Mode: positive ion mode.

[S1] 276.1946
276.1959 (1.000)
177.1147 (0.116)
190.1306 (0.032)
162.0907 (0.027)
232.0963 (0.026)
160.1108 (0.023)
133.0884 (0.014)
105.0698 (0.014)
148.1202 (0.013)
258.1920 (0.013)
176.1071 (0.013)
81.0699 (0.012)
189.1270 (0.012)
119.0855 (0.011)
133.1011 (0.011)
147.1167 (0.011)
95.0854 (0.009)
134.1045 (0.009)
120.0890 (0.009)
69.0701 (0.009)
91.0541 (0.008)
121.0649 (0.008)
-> By mass alone: 121.0649 C8H9O+, 119.0855 C9H11+, 105.0698 C8H9+, 95.0854 C7H11+, 91.0541 C7H7+, 81.0699 C6H9+, 69.0701 C5H9+. RT = 3.7 min

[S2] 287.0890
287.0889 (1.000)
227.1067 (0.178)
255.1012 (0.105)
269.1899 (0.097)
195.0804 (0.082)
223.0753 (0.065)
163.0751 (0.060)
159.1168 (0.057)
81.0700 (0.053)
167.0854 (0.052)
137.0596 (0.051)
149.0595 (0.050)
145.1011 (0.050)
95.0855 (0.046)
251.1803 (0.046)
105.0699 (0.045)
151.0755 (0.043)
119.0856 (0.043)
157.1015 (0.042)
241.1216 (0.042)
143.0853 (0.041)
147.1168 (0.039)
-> The ion is C14H16NaO5+. This ion alone may not settle the call. (p = 0.96). RT = 3.6 min.
Peak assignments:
- m/z 81.0700 C6H9+
- m/z 95.0855 C7H11+
- m/z 105.0699 C8H9+
- m/z 119.0856 C9H11+
- m/z 137.0596 C8H9O2+
- m/z 143.0853 C11H11+
- m/z 149.0595 C9H9O2+
- m/z 151.0755 C9H11O2+
- m/z 157.1015 C12H13+
- m/z 159.1168 C12H15+
- m/z 163.0751 C10H11O2+
- m/z 167.0854 C13H11+
- m/z 195.0804 C14H11O+ (H5NaO4 lost)
- m/z 287.0889 C14H16NaO5+ precursor

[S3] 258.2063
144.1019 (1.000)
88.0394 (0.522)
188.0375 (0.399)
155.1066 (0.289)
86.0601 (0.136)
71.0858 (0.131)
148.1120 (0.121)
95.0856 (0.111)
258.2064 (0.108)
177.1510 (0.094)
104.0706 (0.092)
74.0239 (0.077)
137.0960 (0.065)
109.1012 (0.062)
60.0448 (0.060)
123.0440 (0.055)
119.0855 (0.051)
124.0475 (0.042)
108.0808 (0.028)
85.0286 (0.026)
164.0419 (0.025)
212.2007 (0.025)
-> Best ion formula, uncertain: C14H28NO3+. This scan alone may not settle the call. (p = 0.88). RT = 3.7 min.
Peak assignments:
- m/z 60.0448 C2H6NO+
- m/z 71.0858 C5H11+
- m/z 74.0239 C2H4NO2+
- m/z 86.0601 C4H8NO+
- m/z 88.0394 C3H6NO2+
- m/z 95.0856 C7H11+
- m/z 104.0706 C4H10NO2+
- m/z 109.1012 C8H13+
- m/z 119.0855 C9H11+
- m/z 123.0440 C7H7O2+
- m/z 137.0960 C9H13O+
- m/z 144.1019 C7H14NO2+
- m/z 155.1066 C9H15O2+
- m/z 258.2064 C14H28NO3+ precursor

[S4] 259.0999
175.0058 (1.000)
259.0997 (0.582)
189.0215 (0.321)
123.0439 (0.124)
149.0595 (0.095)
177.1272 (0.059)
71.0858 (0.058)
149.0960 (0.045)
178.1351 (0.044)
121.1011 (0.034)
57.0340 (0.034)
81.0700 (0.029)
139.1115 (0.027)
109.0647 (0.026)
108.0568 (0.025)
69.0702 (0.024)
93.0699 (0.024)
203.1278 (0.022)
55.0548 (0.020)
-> Best ion formula, uncertain: C12H19O4S+. (p = 0.76). RT = 3.6 min.
Peak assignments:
- m/z 71.0858 C5H11+
- m/z 123.0439 C7H7O2+
- m/z 149.0595 C9H9O2+
- m/z 149.0960 C10H13O+
- m/z 175.0058 C6H7O4S+ (C6H12 lost)
- m/z 177.1272 C12H17O+ (H2O3S lost)
- m/z 189.0215 C7H9O4S+ (C5H10 lost)
- m/z 259.0997 C12H19O4S+ precursor

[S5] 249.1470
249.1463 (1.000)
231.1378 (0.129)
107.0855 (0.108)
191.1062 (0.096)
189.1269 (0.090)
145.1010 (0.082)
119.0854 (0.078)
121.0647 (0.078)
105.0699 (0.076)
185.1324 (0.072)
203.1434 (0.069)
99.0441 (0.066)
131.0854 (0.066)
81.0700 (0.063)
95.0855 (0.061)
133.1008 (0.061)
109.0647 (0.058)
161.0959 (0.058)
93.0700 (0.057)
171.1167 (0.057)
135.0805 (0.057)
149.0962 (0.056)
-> Losses from the precursor: C2H4O2 to 189.1269. By mass alone: 171.1167 C13H15+, 149.0962 C10H13O+, 135.0805 C9H11O+, 131.0854 C10H11+, 121.0647 C8H9O+, 119.0854 C9H11+, 109.0647 C7H9O+, 107.0855 C8H11+, 105.0699 C8H9+, 99.0441 C5H7O2+, 95.0855 C7H11+, 93.0700 C7H9+, 81.0700 C6H9+. RT = 3.6 min

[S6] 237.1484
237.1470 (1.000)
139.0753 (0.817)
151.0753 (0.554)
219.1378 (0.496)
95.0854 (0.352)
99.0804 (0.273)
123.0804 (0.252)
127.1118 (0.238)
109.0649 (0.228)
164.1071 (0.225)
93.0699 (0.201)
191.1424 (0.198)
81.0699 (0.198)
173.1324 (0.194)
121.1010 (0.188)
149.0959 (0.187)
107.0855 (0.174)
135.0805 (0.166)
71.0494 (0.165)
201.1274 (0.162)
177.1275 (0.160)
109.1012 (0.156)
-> Losses from the precursor: H2O to 219.1378, 2 H2O to 201.1274, CH2O2 to 191.1424, CH2O2 + H2O to 173.1324. By mass alone: 173.1324 C13H17+, 164.1071 C10H14NO+, 151.0753 C9H11O2+, 149.0959 C10H13O+, 139.0753 C8H11O2+, 135.0805 C9H11O+, 127.1118 C8H15O+, 123.0804 C8H11O+, 109.1012 C8H13+, 109.0649 C7H9O+, 107.0855 C8H11+, 99.0804 C6H11O+, 95.0854 C7H11+, 93.0699 C7H9+, 81.0699 C6H9+, 71.0494 C4H7O+. RT = 3.6 min

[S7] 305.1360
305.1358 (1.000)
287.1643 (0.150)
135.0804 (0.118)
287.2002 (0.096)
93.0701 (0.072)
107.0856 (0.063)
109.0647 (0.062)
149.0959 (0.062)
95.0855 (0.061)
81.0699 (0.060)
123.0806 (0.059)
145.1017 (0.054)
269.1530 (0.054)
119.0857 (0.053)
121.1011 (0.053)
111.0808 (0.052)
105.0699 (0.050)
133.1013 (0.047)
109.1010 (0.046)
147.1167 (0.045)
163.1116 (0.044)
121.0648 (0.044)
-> C15H22NaO5+; most likely C15H22O5 as [M+Na]+. No structure assigned. This scan alone may not settle the call. (p = 0.89). RT = 3.6 min.
Peak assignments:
- m/z 81.0699 C6H9+
- m/z 93.0701 C7H9+
- m/z 95.0855 C7H11+
- m/z 105.0699 C8H9+
- m/z 107.0856 C8H11+
- m/z 109.0647 C7H9O+
- m/z 109.1010 C8H13+
- m/z 111.0808 C7H11O+
- m/z 119.0857 C9H11+
- m/z 121.0648 C8H9O+
- m/z 123.0806 C8H11O+
- m/z 135.0804 C9H11O+
- m/z 149.0959 C10H13O+
- m/z 163.1116 C11H15O+
- m/z 305.1358 C15H22NaO5+ precursor
Chance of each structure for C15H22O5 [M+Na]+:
- artemisinin, CC1CCC2C(C)C(=O)OC3OC4(C)CCC1C32OO4 (8%)
- Scirpentriol, CC1=CC2OC3C(O)C(O)C(C)(C2(CO)CC1)C31CO1 (3%)
- CC(C=CC1(O)C2(C)COC1(C)CC(O)C2)=CC(=O)O (3%)
- not listed (86%)

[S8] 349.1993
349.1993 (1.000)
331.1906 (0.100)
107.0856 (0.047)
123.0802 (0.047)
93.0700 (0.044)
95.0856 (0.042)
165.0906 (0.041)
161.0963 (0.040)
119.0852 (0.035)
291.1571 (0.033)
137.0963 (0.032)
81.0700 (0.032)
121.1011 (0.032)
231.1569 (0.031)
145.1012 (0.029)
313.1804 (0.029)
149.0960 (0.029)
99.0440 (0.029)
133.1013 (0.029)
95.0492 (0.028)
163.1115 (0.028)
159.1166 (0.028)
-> Best ion formula, uncertain: C18H30NaO5+. This ion alone may not settle the call. (p = 0.56). RT = 3.5 min.
Peak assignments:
- m/z 81.0700 C6H9+
- m/z 93.0700 C7H9+
- m/z 95.0492 C6H7O+
- m/z 95.0856 C7H11+
- m/z 99.0440 C5H7O2+
- m/z 107.0856 C8H11+
- m/z 119.0852 C9H11+
- m/z 123.0802 C8H11O+
- m/z 137.0963 C9H13O+
- m/z 149.0960 C10H13O+
- m/z 159.1166 C12H15+
- m/z 161.0963 C11H13O+
- m/z 163.1115 C11H15O+
- m/z 165.0906 C10H13O2+
- m/z 291.1571 C15H24NaO4+ (C3H6O lost)
- m/z 349.1993 C18H30NaO5+ precursor

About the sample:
Source given for the study: environmental samples
Acquired on: Q Exactive
Study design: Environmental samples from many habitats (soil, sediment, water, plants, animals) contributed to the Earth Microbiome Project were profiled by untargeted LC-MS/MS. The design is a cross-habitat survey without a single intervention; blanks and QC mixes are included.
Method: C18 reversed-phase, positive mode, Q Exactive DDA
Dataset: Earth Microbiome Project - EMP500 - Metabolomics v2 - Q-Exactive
